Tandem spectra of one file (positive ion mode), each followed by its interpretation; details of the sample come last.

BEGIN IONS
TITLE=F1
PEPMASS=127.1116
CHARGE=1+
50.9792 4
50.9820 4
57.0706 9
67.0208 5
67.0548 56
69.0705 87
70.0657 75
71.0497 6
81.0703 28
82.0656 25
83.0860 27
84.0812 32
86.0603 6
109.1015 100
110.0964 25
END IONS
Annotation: Mass differences fit H2O to 109.1015, C2H6O to 81.0703. Fragments with one fitting formula: 109.1015 C8H13+, 84.0812 C5H10N+, 83.0860 C6H11+, 82.0656 C5H8N+, 81.0703 C6H9+, 70.0657 C4H8N+, 69.0705 C5H9+, 67.0548 C5H7+. Possible markers: 84.0812 (lysine or pipecolate immonium), 70.0657 (proline immonium). Retention time: 140 s.

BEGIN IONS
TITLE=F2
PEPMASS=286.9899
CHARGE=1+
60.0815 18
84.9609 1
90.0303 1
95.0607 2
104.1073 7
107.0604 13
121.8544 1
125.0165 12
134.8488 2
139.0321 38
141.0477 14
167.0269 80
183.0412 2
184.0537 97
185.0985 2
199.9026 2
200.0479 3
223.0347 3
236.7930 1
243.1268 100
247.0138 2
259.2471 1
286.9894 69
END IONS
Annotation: Not annotated. Retention time: 93 s.

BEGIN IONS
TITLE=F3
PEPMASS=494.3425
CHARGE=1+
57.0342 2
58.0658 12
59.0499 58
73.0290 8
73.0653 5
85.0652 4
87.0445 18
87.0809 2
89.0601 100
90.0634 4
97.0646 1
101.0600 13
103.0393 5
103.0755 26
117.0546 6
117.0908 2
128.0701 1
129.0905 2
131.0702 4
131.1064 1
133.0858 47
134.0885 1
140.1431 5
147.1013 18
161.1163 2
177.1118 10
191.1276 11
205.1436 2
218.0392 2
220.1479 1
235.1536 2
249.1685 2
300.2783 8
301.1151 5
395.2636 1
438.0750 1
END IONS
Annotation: Fragments with one fitting formula: 133.0858 C6H13O3+, 117.0546 C5H9O3+, 103.0755 C5H11O2+, 101.0600 C5H9O2+, 89.0601 C4H9O2+, 87.0445 C4H7O2+, 73.0290 C3H5O2+, 58.0658 C3H8N+. Possible markers: 133.0858 (polyethylene glycol unit), 89.0601 (polyethylene glycol unit). Retention time: 109 s.

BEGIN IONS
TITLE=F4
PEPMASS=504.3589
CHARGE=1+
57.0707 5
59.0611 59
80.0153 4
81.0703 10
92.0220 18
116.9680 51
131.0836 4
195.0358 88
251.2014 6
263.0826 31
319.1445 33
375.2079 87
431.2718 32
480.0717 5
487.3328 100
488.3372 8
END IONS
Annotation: Ion formula probably C30H51NO3P+. Another ion of the same compound would help confirm this. Retention time: 496 s.

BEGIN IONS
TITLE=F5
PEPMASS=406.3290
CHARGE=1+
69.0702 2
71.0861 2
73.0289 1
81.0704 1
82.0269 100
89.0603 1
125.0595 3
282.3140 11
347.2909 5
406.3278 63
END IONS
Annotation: Ion formula probably C23H45NNaO3+. Another ion of the same compound would help confirm this. Retention time: 585 s.

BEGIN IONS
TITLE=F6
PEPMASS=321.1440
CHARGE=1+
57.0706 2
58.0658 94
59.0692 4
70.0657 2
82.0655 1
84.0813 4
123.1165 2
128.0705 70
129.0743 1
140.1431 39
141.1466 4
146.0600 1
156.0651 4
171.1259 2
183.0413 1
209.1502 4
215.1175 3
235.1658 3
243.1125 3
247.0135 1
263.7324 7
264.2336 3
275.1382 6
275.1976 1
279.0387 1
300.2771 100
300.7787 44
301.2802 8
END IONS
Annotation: Fragments with one fitting formula: 140.1431 C9H18N+, 128.0705 C6H10NO2+. Retention time: 110 s.

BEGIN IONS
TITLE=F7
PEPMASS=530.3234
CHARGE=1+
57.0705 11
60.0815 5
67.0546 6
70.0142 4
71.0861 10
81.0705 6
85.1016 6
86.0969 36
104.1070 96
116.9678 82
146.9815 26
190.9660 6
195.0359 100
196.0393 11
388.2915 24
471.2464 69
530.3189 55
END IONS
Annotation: Fragments with one fitting formula: 104.1070 C5H14NO+, 86.0969 C5H12N+, 85.1016 C6H13+, 81.0705 C6H9+, 71.0861 C5H11+, 67.0546 C5H7+, 57.0705 C4H9+. Possible markers: 104.1070 (choline), 86.0969 (leucine or isoleucine immonium). Retention time: 216 s.

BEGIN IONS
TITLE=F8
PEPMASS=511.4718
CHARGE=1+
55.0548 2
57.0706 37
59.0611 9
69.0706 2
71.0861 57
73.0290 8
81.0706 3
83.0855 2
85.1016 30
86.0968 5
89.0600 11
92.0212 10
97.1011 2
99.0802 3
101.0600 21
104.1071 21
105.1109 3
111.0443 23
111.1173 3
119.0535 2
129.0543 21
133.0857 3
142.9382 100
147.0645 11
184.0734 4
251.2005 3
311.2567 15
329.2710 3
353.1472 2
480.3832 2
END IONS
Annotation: Ion formula probably C32H63O4+. Another ion of the same compound would help confirm this. Retention time: 362 s.

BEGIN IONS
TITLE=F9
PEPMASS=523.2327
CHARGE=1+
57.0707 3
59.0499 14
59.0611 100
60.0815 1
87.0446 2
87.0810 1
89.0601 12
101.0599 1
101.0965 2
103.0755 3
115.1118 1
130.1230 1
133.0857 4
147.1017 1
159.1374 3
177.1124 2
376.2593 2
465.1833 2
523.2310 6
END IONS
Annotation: Ion formula probably C22H41N2O8P2+. Another ion of the same compound would help confirm this. Retention time: 129 s.

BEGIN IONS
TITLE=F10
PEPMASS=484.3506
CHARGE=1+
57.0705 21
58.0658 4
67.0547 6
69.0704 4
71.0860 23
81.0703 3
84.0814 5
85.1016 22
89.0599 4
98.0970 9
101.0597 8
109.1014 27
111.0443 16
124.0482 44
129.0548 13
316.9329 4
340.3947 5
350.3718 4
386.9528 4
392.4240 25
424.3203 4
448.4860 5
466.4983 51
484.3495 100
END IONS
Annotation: Fragments with one fitting formula: 129.0548 C6H9O3+, 111.0443 C6H7O2+, 109.1014 C8H13+, 101.0597 C5H9O2+, 98.0970 C6H12N+, 85.1016 C6H13+, 71.0860 C5H11+, 57.0705 C4H9+. Retention time: 516 s.

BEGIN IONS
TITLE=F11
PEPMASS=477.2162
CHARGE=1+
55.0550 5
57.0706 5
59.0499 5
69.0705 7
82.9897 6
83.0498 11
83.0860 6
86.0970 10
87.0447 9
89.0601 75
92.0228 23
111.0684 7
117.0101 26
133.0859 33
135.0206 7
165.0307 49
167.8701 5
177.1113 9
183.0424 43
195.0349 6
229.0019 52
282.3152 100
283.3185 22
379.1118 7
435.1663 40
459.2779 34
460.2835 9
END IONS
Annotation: Fragments with one fitting formula: 133.0859 C6H13O3+, 89.0601 C4H9O2+, 87.0447 C4H7O2+, 86.0970 C5H12N+, 83.0860 C6H11+, 83.0498 C5H7O+, 69.0705 C5H9+. Possible markers: 133.0859 (polyethylene glycol unit), 89.0601 (polyethylene glycol unit). Retention time: 225 s.

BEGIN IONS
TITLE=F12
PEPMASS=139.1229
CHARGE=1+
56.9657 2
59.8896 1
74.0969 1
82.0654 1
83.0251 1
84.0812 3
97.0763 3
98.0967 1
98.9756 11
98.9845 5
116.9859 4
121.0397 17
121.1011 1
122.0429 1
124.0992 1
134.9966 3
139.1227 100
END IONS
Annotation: Ion formula probably C8H15N2+. A better scan would help confirm this. Retention time: 85 s.

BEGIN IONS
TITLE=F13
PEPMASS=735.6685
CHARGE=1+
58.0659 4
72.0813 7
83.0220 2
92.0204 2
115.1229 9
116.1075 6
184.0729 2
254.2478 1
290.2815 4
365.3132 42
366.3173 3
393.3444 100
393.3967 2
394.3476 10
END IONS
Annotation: Fragments with one fitting formula: 116.1075 C6H14NO+, 115.1229 C6H15N2+, 72.0813 C4H10N+. Retention time: 424 s.

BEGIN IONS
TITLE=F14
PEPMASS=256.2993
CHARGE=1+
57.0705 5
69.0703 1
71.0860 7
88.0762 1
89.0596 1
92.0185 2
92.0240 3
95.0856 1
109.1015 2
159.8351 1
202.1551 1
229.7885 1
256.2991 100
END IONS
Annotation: Assigned ions: 71.0860 C5H11+, 69.0703 C5H9+, 57.0705 C4H9+. Ion formula C17H38N+; adduct and structure open. Retention time: 206 s.

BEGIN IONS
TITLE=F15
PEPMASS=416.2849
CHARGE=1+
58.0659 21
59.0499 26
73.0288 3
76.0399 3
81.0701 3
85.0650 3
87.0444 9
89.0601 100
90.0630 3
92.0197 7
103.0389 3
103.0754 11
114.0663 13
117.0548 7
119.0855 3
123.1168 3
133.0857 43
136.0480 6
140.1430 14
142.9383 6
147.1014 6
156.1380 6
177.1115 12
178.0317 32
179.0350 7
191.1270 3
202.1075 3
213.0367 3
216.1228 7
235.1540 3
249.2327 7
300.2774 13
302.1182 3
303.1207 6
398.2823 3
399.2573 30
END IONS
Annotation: Fragment formulas: 133.0857 C6H13O3+, 89.0601 C4H9O2+. Ion formula probably C18H42NO9+. Retention time: 107 s.

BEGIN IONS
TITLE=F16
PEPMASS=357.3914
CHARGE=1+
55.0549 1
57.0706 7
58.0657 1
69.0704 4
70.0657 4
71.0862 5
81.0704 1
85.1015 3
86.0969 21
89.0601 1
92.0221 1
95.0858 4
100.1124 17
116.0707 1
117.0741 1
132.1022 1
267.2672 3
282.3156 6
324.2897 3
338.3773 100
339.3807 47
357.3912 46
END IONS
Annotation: Ion formula C23H50NO+; adduct and structure open. The selected precursor is its M+1 isotope peak. Retention time: 321 s.

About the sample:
Organism or sample type: Homo sapiens
Acquired on: Q-Exactive MS
Study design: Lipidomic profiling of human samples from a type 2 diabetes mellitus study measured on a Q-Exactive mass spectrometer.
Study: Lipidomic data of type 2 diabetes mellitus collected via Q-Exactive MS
Tags: metabolomics
